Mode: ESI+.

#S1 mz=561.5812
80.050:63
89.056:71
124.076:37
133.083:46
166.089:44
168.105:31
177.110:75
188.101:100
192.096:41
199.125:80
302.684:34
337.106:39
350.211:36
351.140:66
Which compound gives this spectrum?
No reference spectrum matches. No confident formula. Low-mass fragments fit 80.050 C5H6N+. It comes off at 196 s.

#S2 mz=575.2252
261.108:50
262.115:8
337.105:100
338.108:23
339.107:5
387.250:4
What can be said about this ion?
Ion formula probably C31H36NaO9+. It comes off at 254 s.

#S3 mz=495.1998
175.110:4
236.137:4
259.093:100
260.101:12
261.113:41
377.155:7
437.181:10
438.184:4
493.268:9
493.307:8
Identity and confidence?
Ion formula probably C26H32NaO8+. Another ion of the same compound would help confirm this. It comes off at 214 s.
Peak assignments: 261.113 C15H17O4+

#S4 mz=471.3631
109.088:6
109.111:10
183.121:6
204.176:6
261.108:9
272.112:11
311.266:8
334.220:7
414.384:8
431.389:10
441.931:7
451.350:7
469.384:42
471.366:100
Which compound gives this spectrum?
Ion formula probably C27H51O6+. This scan alone may not settle the call. It comes off at 372 s.

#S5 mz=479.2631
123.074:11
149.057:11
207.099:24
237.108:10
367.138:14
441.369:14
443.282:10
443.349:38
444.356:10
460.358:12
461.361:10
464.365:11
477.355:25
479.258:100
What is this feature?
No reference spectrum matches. No confident formula. Precursor loses HCl to 443.282. It comes off at 322 s.

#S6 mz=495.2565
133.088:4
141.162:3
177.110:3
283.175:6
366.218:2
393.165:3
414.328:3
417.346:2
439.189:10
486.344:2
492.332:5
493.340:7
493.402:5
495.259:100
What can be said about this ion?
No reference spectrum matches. No confident formula. Low-mass fragments fit 141.162 C10H21+. It comes off at 314 s.

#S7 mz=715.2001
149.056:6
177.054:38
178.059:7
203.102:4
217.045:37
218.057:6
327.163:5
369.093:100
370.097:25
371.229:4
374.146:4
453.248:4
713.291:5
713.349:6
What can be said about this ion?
Ion formula probably C36H36NaO14+. It comes off at 239 s.
Peak assignments: 149.056 C7H10NaO2+ | 177.054 C10H9O3+ | 203.102 C11H16NaO2+ | 217.045 C10H10NaO4+

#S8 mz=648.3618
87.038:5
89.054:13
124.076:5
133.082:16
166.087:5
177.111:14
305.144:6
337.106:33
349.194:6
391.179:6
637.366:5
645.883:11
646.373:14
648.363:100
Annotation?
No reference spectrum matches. No confident formula. Low-mass fragments fit 124.076 C7H10NO+. It comes off at 182 s.

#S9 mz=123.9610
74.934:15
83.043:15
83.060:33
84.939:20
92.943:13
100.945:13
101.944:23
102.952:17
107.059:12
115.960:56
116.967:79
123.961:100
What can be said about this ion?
Reads as inorganic or metal-containing ion. This scan alone may not settle the call. It comes off at 449 s.

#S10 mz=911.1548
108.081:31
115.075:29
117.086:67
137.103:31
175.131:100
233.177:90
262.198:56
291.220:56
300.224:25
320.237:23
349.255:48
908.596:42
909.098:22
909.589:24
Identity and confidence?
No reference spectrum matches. No confident formula. Low-mass fragments fit 108.081 C7H10N+. It comes off at 420 s.

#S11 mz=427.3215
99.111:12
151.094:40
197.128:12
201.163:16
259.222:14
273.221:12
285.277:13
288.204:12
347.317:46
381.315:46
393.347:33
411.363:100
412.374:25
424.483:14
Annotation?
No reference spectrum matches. No confident formula. Precursor loses CH2O2 to 381.315. It comes off at 316 s.

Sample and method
Organism: Homo sapiens
Instrument: maXis
Run details: clinical group: healthy; material: skin
Data set: DrugMetabolism
